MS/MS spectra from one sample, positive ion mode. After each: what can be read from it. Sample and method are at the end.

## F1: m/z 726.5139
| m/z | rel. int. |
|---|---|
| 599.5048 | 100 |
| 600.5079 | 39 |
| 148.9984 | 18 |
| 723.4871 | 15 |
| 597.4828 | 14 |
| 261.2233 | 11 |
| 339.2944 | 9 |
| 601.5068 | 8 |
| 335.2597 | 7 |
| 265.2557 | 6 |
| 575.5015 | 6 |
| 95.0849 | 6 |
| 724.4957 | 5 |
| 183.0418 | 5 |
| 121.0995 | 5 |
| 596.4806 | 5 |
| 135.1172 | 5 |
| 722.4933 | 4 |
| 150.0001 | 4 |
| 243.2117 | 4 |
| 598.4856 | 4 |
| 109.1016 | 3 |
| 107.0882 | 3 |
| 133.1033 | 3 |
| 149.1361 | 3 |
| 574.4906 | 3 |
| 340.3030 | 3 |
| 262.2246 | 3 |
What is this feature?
Best ion formula, uncertain: C41H74O8P+. What was isolated is the M+1 isotope of that ion. RT = 11.7 min

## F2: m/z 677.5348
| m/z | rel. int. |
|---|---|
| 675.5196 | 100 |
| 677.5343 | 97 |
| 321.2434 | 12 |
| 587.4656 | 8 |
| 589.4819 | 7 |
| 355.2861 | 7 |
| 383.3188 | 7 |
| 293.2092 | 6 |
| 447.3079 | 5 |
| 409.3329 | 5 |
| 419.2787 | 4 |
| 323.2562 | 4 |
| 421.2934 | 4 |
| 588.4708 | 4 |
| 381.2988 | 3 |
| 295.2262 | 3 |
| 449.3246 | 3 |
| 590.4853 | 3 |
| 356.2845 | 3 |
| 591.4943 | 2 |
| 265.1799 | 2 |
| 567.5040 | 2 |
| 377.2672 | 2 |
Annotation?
Best ion formula, uncertain: C39H74NaO7+. RT = 11.7 min

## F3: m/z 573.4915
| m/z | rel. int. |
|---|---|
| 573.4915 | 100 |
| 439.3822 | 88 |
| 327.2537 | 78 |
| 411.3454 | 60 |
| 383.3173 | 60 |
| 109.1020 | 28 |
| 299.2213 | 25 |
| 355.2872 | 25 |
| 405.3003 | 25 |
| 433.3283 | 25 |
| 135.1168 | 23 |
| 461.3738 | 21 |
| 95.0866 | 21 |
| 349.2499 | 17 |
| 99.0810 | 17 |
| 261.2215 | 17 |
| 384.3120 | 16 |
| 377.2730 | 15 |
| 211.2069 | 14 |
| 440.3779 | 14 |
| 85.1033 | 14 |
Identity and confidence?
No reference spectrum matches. Formula: undetermined. Low-mass fragments fit 135.1168 C10H15+, 109.1020 C8H13+, 99.0810 C6H11O+, 95.0866 C7H11+. RT = 11.8 min

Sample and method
Source given for the study: food metagenome
Acquired on: maXis
Preparation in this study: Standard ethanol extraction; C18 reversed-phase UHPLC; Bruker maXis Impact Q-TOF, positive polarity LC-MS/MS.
Run details: method: C18 RP-UHPLC, positive mode, maXis Impact; treatment: cooked; extract: ethanol
Project: GFOP - Food - Plate12 fruit vegetable
